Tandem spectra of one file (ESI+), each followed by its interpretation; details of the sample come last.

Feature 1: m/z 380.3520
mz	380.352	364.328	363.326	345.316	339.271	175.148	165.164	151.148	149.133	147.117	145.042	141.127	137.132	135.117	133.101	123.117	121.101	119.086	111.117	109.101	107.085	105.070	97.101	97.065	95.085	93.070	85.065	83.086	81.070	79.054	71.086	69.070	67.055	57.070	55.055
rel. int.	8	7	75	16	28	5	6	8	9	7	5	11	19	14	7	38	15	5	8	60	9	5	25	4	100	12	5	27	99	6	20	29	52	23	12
ion	C24H46NO2+ precursor	-	C24H43O2+	C24H41O+	-	C13H19+	C12H21+	C11H19+	C11H17+	C11H15+	-	C9H17O+	C10H17+	C10H15+	C10H13+	C9H15+	C9H13+	C9H11+	C8H15+	C8H13+	C8H11+	C8H9+	C7H13+	C6H9O+	C7H11+	C7H9+	C5H9O+	C6H11+	C6H9+	C6H7+	C5H11+	C5H9+	C5H7+	C4H9+	C4H7+
Result: Ion C24H46NO2+, likely [M+NH4]+ of C24H42O2; structure open. (p = 0.84). It comes off at 488 s.

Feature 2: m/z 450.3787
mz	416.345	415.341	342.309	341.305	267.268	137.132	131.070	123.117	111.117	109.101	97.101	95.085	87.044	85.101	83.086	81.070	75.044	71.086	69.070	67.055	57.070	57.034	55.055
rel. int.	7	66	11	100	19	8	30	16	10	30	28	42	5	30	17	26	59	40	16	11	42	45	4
ion	-	C24H47O5+	-	C21H41O3+	-	C10H17+	C6H11O3+	C9H15+	C8H15+	C8H13+	C7H13+	C7H11+	C4H7O2+	C6H13+	C6H11+	C6H9+	C3H7O2+	C5H11+	C5H9+	C5H7+	C4H9+	C3H5O+	C4H7+
Result: Tentatively 3-(2,3-Dihydroxypropoxy)-2-hydroxypropyl stearate, CCCCCCCCCCCCCCCCCC(=O)OCC(O)COCC(O)CO or a related isomer (C24H48O6, [M+NH4]+). Likely class: Glycerolipids. (p = 0.54). It comes off at 487 s.
Structure candidates for C24H48O6 [M+NH4]+, most likely first: 3-(2,3-Dihydroxypropoxy)-2-hydroxypropyl stearate, CCCCCCCCCCCCCCCCCC(=O)OCC(O)COCC(O)CO (54%); CCCCCCCCCCCCCCCCCC(=O)OC(CO)COCC(O)CO (9%); CC(C)CCCCCCCCCCCCCCC(=O)OCC(O)COCC(O)CO (5%); [2-(2,3-dihydroxypropoxy)-3-hydroxypropyl] octadecanoate, CCCCCCCCCCCCCCCCCC(=O)OCC(CO)OCC(O)CO (3%); something else (29%)

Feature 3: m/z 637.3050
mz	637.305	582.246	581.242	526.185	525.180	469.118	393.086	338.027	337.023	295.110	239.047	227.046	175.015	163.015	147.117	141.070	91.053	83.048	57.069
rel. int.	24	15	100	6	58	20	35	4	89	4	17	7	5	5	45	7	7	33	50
ion	C33H51O8P2+ precursor	-	C29H43O8P2+	-	C25H35O8P2+	C21H27O8P2+	C15H23O8P2+	-	C11H15O8P2+	C15H20O4P+	C11H12O4P+	C10H12O4P+	C6H8O4P+	C5H8O4P+	C11H15+	C11H9+	-	-	C4H9+
Result: Tentative composition C33H51O8P2+. (p = 0.66). It comes off at 488 s.
Structure candidates for C33H50O8P2 [M+H]+, most likely first: CC(C)(C)c1ccc(OP2(=O)OCC3(CO2)COP(=O)(Oc2ccc(C(C)(C)C)cc2C(C)(C)C)OC3)c(C(C)(C)C)c1 (49%); something else (51%)

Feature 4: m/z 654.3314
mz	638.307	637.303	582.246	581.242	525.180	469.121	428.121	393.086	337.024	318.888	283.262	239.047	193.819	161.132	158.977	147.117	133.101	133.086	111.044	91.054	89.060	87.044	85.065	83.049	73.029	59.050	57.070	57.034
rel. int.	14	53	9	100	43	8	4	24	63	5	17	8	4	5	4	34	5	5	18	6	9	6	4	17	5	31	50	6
ion	-	C33H51O8P2+	-	C29H43O8P2+	C25H35O8P2+	-	-	C15H23O8P2+	C11H15O8P2+	-	C18H35O2+	C11H12O4P+	-	C12H17+	-	C11H15+	C10H13+	-	C6H7O2+	C7H7+	-	C4H7O2+	C5H9O+	C5H7O+	C3H5O2+	C3H7O+	C4H9+	C3H5O+
Result: Tentative composition C33H54NO8P2+. (p = 0.79). It comes off at 489 s.
Structure candidates for C33H50O8P2 [M+NH4]+, most likely first: CC(C)(C)c1ccc(OP2(=O)OCC3(CO2)COP(=O)(Oc2ccc(C(C)(C)C)cc2C(C)(C)C)OC3)c(C(C)(C)C)c1 (51%); something else (49%)

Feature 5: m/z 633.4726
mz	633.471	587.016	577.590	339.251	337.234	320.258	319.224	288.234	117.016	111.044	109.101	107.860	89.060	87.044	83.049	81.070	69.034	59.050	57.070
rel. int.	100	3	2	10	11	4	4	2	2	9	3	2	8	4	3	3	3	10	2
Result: Low-mass fragments fit 111.044 C6H7O2+, 109.101 C8H13+, 89.060 C4H9O2+, 87.044 C4H7O2+, 83.049 C5H7O+, 81.070 C6H9+, 69.034 C4H5O+, 59.050 C3H7O+, 57.070 C4H9+. Commonly read as 89.060 (polyethylene glycol unit), though other structures fit. It comes off at 492 s.

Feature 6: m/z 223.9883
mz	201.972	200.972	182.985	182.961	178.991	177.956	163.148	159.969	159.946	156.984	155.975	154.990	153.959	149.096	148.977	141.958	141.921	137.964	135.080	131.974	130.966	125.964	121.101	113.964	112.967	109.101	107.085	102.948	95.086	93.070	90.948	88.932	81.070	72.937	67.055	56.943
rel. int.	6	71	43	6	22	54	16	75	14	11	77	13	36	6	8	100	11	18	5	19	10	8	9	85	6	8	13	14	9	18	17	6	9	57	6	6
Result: Reads as inorganic or metal-containing ion. (p = 0.80). It comes off at 494 s.

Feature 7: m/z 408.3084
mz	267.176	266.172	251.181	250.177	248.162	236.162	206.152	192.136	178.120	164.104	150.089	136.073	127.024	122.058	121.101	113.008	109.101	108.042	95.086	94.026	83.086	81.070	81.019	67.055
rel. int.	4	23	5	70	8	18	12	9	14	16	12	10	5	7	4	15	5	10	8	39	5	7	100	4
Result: Low-mass fragments fit 95.086 C7H11+, 81.070 C6H9+. It comes off at 491 s.

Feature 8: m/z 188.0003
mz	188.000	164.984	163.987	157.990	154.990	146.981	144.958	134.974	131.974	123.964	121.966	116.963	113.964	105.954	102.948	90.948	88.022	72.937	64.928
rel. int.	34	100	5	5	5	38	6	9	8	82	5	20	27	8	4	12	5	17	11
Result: Reads as inorganic or metal-containing ion. (p = 0.80). It comes off at 488 s.

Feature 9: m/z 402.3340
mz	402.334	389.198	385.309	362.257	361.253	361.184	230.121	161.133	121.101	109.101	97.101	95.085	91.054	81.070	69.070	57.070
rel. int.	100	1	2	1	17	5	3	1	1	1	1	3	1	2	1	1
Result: Ion formula C24H45NNaO2+; adduct and structure open. Another ion of the same compound would help confirm this. It comes off at 489 s.

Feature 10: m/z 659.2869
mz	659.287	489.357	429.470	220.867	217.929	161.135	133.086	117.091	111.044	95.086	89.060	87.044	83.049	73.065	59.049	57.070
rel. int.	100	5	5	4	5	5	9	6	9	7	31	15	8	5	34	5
ion	C33H50NaO8P2+ precursor	C30H49O5+	-	-	-	-	-	C6H13O2+	C6H7O2+	C7H11+	-	C4H7O2+	C5H7O+	C4H9O+	C3H7O+	C4H9+
Result: [M+Na]+ of C33H50O8P2; best candidate, uncertain: CC(C)(C)c1ccc(OP2(=O)OCC3(CO2)COP(=O)(Oc2ccc(C(C)(C)C)cc2C(C)(C)C)OC3)c(C(C)(C)C)c1. Another ion of the same compound would help confirm this. (p = 0.60). It comes off at 489 s.

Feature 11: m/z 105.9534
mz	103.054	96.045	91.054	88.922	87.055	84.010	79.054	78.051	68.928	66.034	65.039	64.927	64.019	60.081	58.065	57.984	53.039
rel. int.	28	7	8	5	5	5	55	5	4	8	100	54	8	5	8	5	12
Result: Unknown. It comes off at 491 s.

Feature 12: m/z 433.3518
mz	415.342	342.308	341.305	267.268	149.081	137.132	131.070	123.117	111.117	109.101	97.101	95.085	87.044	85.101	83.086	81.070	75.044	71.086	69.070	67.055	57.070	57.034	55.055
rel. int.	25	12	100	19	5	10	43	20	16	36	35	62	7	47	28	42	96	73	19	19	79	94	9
ion	C24H47O5+	-	C21H41O3+	C18H35O+	C6H13O4+	C10H17+	C6H11O3+	C9H15+	C8H15+	C8H13+	C7H13+	C7H11+	C4H7O2+	C6H13+	C6H11+	C6H9+	C3H7O2+	C5H11+	C5H9+	C5H7+	C4H9+	C3H5O+	C4H7+
Result: Tentatively 3-(2,3-Dihydroxypropoxy)-2-hydroxypropyl stearate, CCCCCCCCCCCCCCCCCC(=O)OCC(O)COCC(O)CO or a related isomer (C24H48O6, [M+H]+). (p = 0.59). It comes off at 487 s.
Structure candidates for C24H48O6 [M+H]+, most likely first: 3-(2,3-Dihydroxypropoxy)-2-hydroxypropyl stearate, CCCCCCCCCCCCCCCCCC(=O)OCC(O)COCC(O)CO (59%); [2-(2,3-dihydroxypropoxy)-3-hydroxypropyl] octadecanoate, CCCCCCCCCCCCCCCCCC(=O)OCC(CO)OCC(O)CO (7%); CCCCCCCCCCCCCCCCCC(=O)OC(CO)COCC(O)CO (6%); CC(C)CCCCCCCCCCCCCCC(=O)OCC(O)COCC(O)CO (3%); something else (25%)

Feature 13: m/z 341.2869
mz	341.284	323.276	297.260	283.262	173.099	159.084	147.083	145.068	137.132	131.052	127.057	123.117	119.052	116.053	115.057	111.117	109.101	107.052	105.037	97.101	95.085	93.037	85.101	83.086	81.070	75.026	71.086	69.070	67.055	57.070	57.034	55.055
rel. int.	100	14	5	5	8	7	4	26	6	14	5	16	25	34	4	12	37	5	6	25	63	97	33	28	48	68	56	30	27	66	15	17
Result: Formula candidates: C21H41OS+ (score 0.38, explains 95%). Losses from the precursor: H2O to 323.276. Low-mass fragments fit 137.132 C10H17+, 123.117 C9H15+, 111.117 C8H15+, 109.101 C8H13+, 97.101 C7H13+, 95.085 C7H11+, 85.101 C6H13+, 83.086 C6H11+, 81.070 C6H9+, 71.086 C5H11+, 69.070 C5H9+, 67.055 C5H7+, 57.070 C4H9+, 57.034 C3H5O+, 55.055 C4H7+. It comes off at 490 s.

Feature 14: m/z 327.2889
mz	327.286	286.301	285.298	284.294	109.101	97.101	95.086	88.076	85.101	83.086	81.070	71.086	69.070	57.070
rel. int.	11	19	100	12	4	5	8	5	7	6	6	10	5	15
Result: Ion formula C20H39O3+; adduct and structure open. This scan alone may not settle the call. Some main peaks are unassigned, so the spectrum may be mixed. It comes off at 493 s.

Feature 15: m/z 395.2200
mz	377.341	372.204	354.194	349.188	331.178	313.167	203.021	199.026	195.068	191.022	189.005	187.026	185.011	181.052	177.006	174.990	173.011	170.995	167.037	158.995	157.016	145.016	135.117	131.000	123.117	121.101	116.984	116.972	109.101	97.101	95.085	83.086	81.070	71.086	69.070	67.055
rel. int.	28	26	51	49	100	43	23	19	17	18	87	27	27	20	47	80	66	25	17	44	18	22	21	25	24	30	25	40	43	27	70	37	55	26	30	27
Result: Low-mass fragments fit 135.117 C10H15+, 123.117 C9H15+, 121.101 C9H13+, 109.101 C8H13+, 97.101 C7H13+, 95.085 C7H11+, 83.086 C6H11+, 81.070 C6H9+, 71.086 C5H11+, 69.070 C5H9+, 67.055 C5H7+. It comes off at 496 s.

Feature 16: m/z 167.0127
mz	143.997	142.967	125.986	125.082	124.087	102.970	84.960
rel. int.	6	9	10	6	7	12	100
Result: Reads as inorganic or metal-containing ion. (p = 0.80). It comes off at 495 s.

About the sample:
Organism: Mus musculus
Acquired on: Q Exactive
Material: serum
Treatment: sleep deprivation
Method: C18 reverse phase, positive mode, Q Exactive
Strain: C57BL/6N
Extract: methanol-water (4:1)
Title: ONR Primary - plasma
